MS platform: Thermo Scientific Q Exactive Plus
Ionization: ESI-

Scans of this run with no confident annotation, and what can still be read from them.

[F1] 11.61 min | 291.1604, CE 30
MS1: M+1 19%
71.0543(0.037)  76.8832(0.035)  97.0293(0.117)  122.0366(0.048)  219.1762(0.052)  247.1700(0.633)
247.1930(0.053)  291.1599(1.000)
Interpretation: Ion C17H23O4-, likely [M-H]- of C17H24O4; structure open.
Fragment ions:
  97.0293: C5H5O2- (C12H18O2 lost)
  247.1700: C16H23O2- (CO2 lost)
  291.1599: precursor

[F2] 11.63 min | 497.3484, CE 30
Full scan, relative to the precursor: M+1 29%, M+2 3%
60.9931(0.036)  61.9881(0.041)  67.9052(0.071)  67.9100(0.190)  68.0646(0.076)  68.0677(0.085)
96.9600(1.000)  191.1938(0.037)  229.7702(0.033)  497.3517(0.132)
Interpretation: Best ion formula, uncertain: C28H49O7-. This scan alone may not settle the call. Much of the strong signal is not assigned to this ion.

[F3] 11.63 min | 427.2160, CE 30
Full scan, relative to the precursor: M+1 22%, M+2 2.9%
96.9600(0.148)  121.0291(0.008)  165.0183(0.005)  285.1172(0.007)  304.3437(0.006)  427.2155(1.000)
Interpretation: Ion C22H35O6S-, likely [M-H]- of C22H36O6S; structure open.
Fragment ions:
  96.9600: HO4S-
  121.0291: C7H5O2-
  427.2155: precursor

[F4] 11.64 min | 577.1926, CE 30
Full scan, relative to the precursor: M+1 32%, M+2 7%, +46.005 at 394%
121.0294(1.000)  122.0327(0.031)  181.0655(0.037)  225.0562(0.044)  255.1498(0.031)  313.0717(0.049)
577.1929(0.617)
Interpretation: Best ion formula, uncertain: C28H33O13-.
Fragment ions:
  121.0294: C7H5O2-
  225.0562: C14H9O3-
  313.0717: C17H13O6-
  577.1929: precursor

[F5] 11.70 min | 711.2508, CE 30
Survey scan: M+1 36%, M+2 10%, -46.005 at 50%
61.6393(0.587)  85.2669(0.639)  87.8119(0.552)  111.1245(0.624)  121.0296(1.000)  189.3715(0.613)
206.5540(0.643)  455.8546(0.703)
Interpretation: Best ion formula, uncertain: C33H43O17-. Much of the strong signal is not assigned to this ion.

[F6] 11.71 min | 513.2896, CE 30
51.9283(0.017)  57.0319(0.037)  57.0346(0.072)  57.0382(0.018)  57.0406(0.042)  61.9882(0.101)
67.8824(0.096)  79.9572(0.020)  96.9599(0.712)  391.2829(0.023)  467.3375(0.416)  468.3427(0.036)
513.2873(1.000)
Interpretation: The ion is C27H45O7S-. Class: Steroids and steroid derivatives. This scan alone may not settle the call. The spectrum may be mixed.
Fragment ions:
  57.0346: C3H5O-
  96.9599: HO4S-
  513.2873: precursor

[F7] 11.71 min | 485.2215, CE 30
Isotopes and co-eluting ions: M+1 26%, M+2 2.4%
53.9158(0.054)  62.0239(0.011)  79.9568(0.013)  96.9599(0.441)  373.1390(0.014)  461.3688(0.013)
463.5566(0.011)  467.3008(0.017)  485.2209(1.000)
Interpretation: Ion C24H37O8S-, likely [M-H]- of C24H38O8S; structure open. This scan alone may not settle the call.
Fragment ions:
  96.9599: HO4S-
  485.2209: precursor
Possible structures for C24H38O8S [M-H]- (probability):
  CC(CCC(=O)O)C1CCC2C3C(OS(=O)(=O)O)CC4CC(=O)CCC4(C)C3CC(O)C12C 16%
  CC(CCC(=O)O)C1CCC2C3C(O)CC4CC(OS(=O)(=O)O)CCC4(C)C3CC(=O)C12C (in silico) 3%
  none of these 81%

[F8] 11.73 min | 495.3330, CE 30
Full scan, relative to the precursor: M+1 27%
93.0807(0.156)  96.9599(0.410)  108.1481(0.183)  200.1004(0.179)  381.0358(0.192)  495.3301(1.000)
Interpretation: Best ion formula, uncertain: C28H47O7-. This scan alone may not settle the call. Much of the strong signal is not assigned to this ion.
